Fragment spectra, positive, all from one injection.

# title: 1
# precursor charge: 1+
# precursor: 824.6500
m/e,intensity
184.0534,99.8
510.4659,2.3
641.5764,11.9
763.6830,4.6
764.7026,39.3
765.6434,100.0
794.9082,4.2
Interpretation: Tentative composition C48H91NO7P+. This scan alone may not settle the call. Retention 1365 s.

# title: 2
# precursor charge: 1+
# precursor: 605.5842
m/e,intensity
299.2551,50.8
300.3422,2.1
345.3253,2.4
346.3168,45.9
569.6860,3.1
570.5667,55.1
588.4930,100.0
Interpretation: Likely inorganic or metal-containing ion. This scan alone may not settle the call. Retention 1366 s.

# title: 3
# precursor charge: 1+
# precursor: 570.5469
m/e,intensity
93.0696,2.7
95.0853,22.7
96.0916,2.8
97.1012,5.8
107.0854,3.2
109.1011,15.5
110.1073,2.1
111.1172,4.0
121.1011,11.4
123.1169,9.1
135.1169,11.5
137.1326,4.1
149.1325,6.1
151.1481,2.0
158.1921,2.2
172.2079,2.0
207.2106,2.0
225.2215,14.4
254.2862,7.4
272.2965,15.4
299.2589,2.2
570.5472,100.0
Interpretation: Low-mass fragments fit 151.1481 C11H19+, 149.1325 C11H17+, 137.1326 C10H17+, 135.1169 C10H15+, 123.1169 C9H15+, 121.1011 C9H13+, 111.1172 C8H15+, 109.1011 C8H13+, 107.0854 C8H11+, 97.1012 C7H13+, 95.0853 C7H11+, 93.0696 C7H9+. Retention 1366 s.

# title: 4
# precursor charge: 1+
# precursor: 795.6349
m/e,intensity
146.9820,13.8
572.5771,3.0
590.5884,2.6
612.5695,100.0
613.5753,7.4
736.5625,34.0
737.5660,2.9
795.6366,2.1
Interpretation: C44H89N2NaO6P+; most likely C44H89N2O6P as [M+Na]+. No structure assigned. Retention 1367 s.
Annotated peaks: 146.9820 = C2H5NaO4P+; 736.5625 = C41H80NNaO6P+ (C3H9N lost); 795.6366 = C44H89N2NaO6P+ (precursor)

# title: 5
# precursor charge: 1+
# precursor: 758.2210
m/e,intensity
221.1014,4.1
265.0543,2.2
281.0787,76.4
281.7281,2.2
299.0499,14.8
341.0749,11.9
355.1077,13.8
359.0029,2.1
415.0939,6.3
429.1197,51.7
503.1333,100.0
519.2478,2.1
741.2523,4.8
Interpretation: Likely siloxane background ion. This scan alone may not settle the call. Retention 1368 s.

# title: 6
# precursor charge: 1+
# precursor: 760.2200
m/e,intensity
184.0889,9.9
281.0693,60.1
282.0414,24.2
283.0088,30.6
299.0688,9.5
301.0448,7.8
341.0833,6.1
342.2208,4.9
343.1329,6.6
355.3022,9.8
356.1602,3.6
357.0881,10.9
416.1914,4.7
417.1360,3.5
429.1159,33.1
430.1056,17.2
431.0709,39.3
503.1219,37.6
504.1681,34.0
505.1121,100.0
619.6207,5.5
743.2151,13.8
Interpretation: Likely siloxane background ion. This scan alone may not settle the call. Retention 1377 s.

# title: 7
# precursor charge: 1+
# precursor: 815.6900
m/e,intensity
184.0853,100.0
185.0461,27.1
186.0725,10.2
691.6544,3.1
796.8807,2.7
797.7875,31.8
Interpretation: A weak lead: SM 42:2;O2, C47H93N2O6P, [M+H]+. The selected precursor is its M+2 isotope peak. Retention 1384 s.

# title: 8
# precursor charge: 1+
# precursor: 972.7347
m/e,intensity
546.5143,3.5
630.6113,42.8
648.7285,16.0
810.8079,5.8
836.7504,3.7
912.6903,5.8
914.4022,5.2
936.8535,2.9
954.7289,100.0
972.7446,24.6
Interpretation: Likely the lipid Hex2Cer 42:2;O2 (C54H101NO13, [M+H]+). This scan alone may not settle the call. Retention 1387 s.
Annotated peaks: 954.7289 = C54H100NO12+ (H2O lost); 972.7446 = C54H102NO13+ (precursor)

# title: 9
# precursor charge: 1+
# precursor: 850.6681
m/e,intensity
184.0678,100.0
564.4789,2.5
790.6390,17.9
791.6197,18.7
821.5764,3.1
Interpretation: Tentative composition C50H93NO7P+. Much of the strong signal is not assigned to this ion. Retention 1389 s.

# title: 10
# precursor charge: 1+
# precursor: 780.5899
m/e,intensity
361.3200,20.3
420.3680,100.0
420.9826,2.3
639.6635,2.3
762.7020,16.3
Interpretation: Tentative composition C45H83NO7P+. This scan alone may not settle the call. Retention 1390 s.

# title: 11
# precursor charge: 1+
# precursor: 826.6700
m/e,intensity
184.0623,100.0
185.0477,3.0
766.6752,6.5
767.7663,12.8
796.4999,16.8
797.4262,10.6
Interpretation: Tentative composition C48H93NO7P+. This scan alone may not settle the call. Much of the strong signal is not assigned to this ion. Retention 1391 s.

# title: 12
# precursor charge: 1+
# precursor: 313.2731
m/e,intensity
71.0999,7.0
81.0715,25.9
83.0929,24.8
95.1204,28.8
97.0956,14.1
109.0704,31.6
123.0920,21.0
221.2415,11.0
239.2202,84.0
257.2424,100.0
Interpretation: Ion formula C19H37O3+; adduct and structure open. This scan alone may not settle the call. Retention 1401 s.

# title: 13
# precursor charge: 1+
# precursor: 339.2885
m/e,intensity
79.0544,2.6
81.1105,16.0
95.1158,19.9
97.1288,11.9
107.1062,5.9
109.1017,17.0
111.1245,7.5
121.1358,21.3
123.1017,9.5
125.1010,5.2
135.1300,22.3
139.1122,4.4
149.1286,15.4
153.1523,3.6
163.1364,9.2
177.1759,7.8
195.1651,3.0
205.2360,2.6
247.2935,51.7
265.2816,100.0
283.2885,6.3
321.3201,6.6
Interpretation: Tentative composition C21H39O3+. This scan alone may not settle the call. Retention 1401 s.

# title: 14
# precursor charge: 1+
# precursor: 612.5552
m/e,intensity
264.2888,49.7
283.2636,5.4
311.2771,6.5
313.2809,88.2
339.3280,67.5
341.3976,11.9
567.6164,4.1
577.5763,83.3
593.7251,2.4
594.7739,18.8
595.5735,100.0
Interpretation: Ion formula C37H74NO5+; adduct and structure open. This scan alone may not settle the call. Much of the strong signal is not assigned to this ion. Retention 1411 s.

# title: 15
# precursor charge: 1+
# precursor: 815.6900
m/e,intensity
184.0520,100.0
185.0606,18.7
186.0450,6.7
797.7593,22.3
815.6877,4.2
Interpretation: A weak lead: SM 42:2;O2, C47H93N2O6P, [M+H]+. The selected precursor is its M+2 isotope peak. Retention 1413 s.

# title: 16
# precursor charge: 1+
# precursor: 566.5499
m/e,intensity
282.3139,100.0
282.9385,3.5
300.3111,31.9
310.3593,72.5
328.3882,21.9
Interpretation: Ion formula C36H72NO3+; adduct and structure open. This scan alone may not settle the call. Retention 1414 s.

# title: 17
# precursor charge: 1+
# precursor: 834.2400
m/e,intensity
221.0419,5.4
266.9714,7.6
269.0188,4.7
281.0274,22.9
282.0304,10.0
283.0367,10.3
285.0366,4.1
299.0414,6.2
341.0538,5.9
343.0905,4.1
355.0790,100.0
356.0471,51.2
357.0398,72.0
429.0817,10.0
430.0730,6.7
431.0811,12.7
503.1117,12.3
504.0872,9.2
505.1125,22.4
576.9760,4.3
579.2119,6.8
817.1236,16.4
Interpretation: Likely siloxane background ion. This scan alone may not settle the call. Retention 1415 s.

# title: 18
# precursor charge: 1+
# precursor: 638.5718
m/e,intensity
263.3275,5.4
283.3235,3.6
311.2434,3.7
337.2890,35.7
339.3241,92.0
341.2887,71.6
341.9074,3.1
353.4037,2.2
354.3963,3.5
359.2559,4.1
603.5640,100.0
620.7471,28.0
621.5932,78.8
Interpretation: Tentative composition C39H76NO5+. This scan alone may not settle the call. Retention 1416 s.

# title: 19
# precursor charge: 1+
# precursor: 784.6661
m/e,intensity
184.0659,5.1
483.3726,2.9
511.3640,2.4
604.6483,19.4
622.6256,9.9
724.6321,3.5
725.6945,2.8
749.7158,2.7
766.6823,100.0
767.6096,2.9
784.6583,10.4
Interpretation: Tentative composition C46H90NO8+. This scan alone may not settle the call. Much of the strong signal is not assigned to this ion. Retention 1419 s.

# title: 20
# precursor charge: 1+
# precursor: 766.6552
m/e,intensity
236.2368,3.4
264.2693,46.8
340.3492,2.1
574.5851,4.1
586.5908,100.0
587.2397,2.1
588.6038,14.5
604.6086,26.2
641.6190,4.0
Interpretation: C46H88NO7+; most likely C46H89NO8 as [M+H-H2O]+. No structure assigned. This scan alone may not settle the call. Retention 1420 s.
Annotated peaks: 264.2693 = C18H34N+; 586.5908 = C40H76NO+

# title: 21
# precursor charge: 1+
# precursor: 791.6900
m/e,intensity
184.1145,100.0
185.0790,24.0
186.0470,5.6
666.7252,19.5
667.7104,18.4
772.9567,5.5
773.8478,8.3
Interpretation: Tentative composition C45H94N2O6P+. The selected precursor is its M+2 isotope peak. Retention 1422 s.

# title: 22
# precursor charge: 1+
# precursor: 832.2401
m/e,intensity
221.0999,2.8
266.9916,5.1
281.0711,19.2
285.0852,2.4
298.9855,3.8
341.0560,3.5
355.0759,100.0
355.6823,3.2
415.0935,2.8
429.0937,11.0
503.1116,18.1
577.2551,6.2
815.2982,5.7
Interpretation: Likely siloxane background ion. This scan alone may not settle the call. Retention 1423 s.

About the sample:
Species: Homo sapiens
Instrument: LTQ Velos ETD
Material: blood plasma
Method: LC-MS/MS lipidomics, positive mode
Clinical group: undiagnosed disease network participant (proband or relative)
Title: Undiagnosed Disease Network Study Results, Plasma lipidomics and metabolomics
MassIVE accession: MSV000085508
